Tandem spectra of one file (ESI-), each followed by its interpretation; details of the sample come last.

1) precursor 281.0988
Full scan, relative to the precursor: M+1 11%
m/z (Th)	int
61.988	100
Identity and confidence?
Ion formula C9H17N2O8-; adduct and structure open. This scan alone may not settle the call. Observed at 1.7 min. CE 53.

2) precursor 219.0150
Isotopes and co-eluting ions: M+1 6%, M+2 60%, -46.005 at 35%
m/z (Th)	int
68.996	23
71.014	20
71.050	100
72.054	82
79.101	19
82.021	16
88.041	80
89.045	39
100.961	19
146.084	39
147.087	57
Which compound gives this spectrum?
Fragments with one fitting formula: 71.014 C3H3O2-. Observed at 1.7 min. CE 53.

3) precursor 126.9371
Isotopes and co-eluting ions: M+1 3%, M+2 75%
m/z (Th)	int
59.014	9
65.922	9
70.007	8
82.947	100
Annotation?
Reads as inorganic or metal-containing ion. Observed at 1.7 min. CE 53.

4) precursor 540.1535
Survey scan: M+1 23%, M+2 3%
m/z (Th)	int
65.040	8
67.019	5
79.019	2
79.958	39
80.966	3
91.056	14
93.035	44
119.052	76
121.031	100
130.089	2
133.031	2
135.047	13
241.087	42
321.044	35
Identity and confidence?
Fragments with one fitting formula: 67.019 C4H3O-, 65.040 C5H5-. Observed at 1.7 min. CE 53.

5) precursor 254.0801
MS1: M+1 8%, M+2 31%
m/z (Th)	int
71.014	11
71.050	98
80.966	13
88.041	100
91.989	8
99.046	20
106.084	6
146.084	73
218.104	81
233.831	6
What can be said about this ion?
Likely pantothenic acid, CC(C)(CO)C(O)C(=O)NCCC(=O)O (C9H17NO5, [M+Cl]-). Class: Organooxygen compounds. Observed at 1.7 min. CE 53.
Candidates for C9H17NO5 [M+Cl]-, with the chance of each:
86% pantothenic acid, CC(C)(CO)C(O)C(=O)NCCC(=O)O
14% other
Annotated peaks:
218.104: C9H16NO5- (HCl lost)
99.046: C5H7O2-
88.041: C3H6NO2-
71.050: C4H7O- from *C(C)(C)CO
71.014: C3H3O2-

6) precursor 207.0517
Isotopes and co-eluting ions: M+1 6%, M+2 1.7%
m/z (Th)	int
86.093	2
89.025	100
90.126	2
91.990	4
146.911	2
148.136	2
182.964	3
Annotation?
Tentative composition C7H11O7-. This scan alone may not settle the call. Observed at 1.7 min. CE 53.
Annotated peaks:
89.025: C3H5O3-

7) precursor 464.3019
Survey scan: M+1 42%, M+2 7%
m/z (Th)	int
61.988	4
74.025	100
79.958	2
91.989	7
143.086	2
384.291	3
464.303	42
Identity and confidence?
[M-H]- of C26H43NO6; probably glycocholic acid, CC(CCC(=O)NCC(=O)O)C1CCC2C3C(O)CC4CC(O)CCC4(C)C3CC(O)C12C or a near isomer. Class: Steroids and steroid derivatives. Observed at 1.7 min. CE 53.
Candidates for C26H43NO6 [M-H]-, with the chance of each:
12% glycohyocholic acid, CC(CCC(=O)NCC(=O)O)C1CCC2C3C(O)C(O)C4CC(O)CCC4(C)C3CCC12C
7% glycocholic acid, CC(CCC(=O)NCC(=O)O)C1CCC2C3C(O)CC4CC(O)CCC4(C)C3CC(O)C12C
6% CC(CCC(=O)NCC(=O)O)C1CCC2C3CC(O)C4CC(O)CCC4(C)C3CC(O)C12C
5% CC(CCC(=O)NCC(=O)O)C1CCC2C3(O)CCC4CC(O)CCC4(C)C3CC(O)C12C
70% other
Annotated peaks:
464.303: precursor
74.025: C2H4NO2-

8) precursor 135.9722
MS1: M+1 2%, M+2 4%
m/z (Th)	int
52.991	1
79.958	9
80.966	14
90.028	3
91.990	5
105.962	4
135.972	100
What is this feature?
Reads as inorganic or metal-containing ion. This scan alone may not settle the call. Observed at 1.8 min. CE 53.

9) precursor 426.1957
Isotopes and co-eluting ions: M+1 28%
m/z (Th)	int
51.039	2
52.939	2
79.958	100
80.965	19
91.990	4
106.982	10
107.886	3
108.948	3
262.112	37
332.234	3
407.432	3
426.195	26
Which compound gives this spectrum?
Formula candidates: C21H32NO6S-, score 0.62. The first would be C21H33NO6S as [M-H]-. If C21H32NO6S-: fragments: 262.112 C11H20NO4S-, 80.965 HO3S-. Observed at 1.8 min. CE 53.

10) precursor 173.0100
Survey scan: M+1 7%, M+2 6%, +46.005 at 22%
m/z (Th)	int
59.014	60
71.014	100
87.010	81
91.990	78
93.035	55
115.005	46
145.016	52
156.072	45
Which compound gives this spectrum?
C6H5O6-; most likely C6H6O6 as [M-H]-. No structure assigned. Observed at 1.8 min. CE 53.
Candidates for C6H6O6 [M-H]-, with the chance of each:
22% Dehydroascorbic acid, O=C1OC(C(O)CO)C(=O)C1=O
4% 4,5,6-trihydroxycyclohexane-1,2,3-trione, O=C1C(=O)C(O)C(O)C(O)C1=O
4% O=C1C(O)C(=O)C(O)C(=O)C1O (in silico)
70% other
Annotated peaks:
87.010: C3H3O3- (C3H2O3 lost)
71.014: C3H3O2-
59.014: C2H3O2-

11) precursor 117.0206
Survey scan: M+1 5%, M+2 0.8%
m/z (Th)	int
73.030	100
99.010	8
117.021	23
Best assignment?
Reads as inorganic or metal-containing ion. This scan alone may not settle the call. Observed at 1.8 min. CE 53.

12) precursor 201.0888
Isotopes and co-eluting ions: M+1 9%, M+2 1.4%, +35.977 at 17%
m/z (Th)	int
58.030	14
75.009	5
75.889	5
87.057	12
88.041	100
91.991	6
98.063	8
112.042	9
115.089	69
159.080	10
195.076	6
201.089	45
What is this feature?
[M-H]- of C8H14N2O4; probably 2-[[(2S)-2-acetamidopropanoyl]amino]propanoic acid, CC(=O)NC(C)C(=O)NC(C)C(=O)O or a near isomer. Class: Carboxylic acids and derivatives. Observed at 1.8 min. CE 53.
Candidates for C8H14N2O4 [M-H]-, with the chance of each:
72% 2-[[(2S)-2-acetamidopropanoyl]amino]propanoic acid, CC(=O)NC(C)C(=O)NC(C)C(=O)O
28% other
Annotated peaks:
201.089: precursor
88.041: C3H6NO2-
87.057: C3H7N2O-
75.009: C2H3O3-
58.030: C2H4NO-

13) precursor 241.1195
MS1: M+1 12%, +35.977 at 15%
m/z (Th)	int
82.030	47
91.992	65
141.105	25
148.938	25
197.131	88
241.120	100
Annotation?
C11H17N2O4-; most likely C11H18N2O4 as [M-H]-. No structure assigned. Observed at 1.8 min. CE 53.
Candidates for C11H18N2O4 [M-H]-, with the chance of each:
47% Pyroglutamylleucine, CC(C)CC(NC(=O)C1CCC(=O)N1)C(=O)O
3% CC(C)CC1NC(=O)C(CCC(=O)O)NC1=O
50% other
Annotated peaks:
241.120: precursor
197.131: C10H17N2O2- (CO2 lost)
82.030: C4H4NO-

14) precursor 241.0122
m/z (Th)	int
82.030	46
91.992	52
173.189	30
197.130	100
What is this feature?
Tentative composition C7H10ClO7-. This ion alone may not settle the call. Some main peaks are unassigned, so the spectrum may be mixed. The spectrum may be mixed. Observed at 1.8 min. CE 53.

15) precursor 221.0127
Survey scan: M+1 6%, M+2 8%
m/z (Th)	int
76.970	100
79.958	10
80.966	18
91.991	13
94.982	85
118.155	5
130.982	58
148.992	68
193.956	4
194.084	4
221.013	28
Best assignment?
Reads as inorganic or metal-containing ion. Observed at 1.8 min. CE 53.

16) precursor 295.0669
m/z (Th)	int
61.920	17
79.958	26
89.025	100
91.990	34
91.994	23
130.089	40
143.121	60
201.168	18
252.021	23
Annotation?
Tentative composition C10H15O10-. Some main peaks are unassigned, so the spectrum may be mixed. The spectrum may be mixed. Observed at 1.8 min. CE 53.

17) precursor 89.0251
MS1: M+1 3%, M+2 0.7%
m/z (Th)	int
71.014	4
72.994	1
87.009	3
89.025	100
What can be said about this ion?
C3H5O3-; most likely C3H6O3 as [M-H]-. No structure assigned. Observed at 1.9 min. CE 53.
Candidates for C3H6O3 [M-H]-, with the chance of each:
24% Lactic acid, CC(O)C(=O)O
8% 1,1-dihydroxypropan-2-one, CC(=O)C(O)O
6% Dihydroxyacetone, O=C(CO)CO
5% prop-2-ene-1,1,2-triol, C=C(O)C(O)O
4% 3,3-dihydroxypropanal, O=CCC(O)O
53% other
Annotated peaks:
89.025: precursor
72.994: C2HO3- (CH4 lost)
71.014: C3H3O2- (H2O lost)

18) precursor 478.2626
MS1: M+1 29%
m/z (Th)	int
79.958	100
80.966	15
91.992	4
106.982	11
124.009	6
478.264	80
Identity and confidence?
Formula candidates: C26H40NO5S-, score 0.15. Observed at 1.9 min. CE 53.

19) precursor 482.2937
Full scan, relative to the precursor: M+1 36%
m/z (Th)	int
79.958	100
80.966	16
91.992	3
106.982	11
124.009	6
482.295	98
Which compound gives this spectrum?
[M-H]- of C26H45NO5S; probably Taurolithocholic acid, CC(CCC(=O)NCCS(=O)(=O)O)C1CCC2C3CCC4CC(O)CCC4(C)C3CCC12C or a near isomer. Class: Steroids and steroid derivatives. Observed at 1.9 min. CE 53.
Candidates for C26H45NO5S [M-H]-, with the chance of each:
16% CC(CCC(=O)O)C1CCC2C3CCC4CC(NCCS(=O)(=O)O)CCC4(C)C3CCC12C
12% CC(CCC(=O)NCCS(=O)(=O)O)C1CCC2C3C(O)CC4CCCCC4(C)C3CCC12C
5% Taurolithocholic acid, CC(CCC(=O)NCCS(=O)(=O)O)C1CCC2C3CCC4CC(O)CCC4(C)C3CCC12C
67% other
Annotated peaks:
482.295: precursor
80.966: HO3S-

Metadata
Instrument: Thermo Q Exactive Orbitrap
This injection: run type: pooled QC; chromatography: HILIC; Merck SeQuant ZIC-HILIC (150 x 2.1 mm, 5 µm); sample source: Quality Control; treatment group: Quality Control
Project: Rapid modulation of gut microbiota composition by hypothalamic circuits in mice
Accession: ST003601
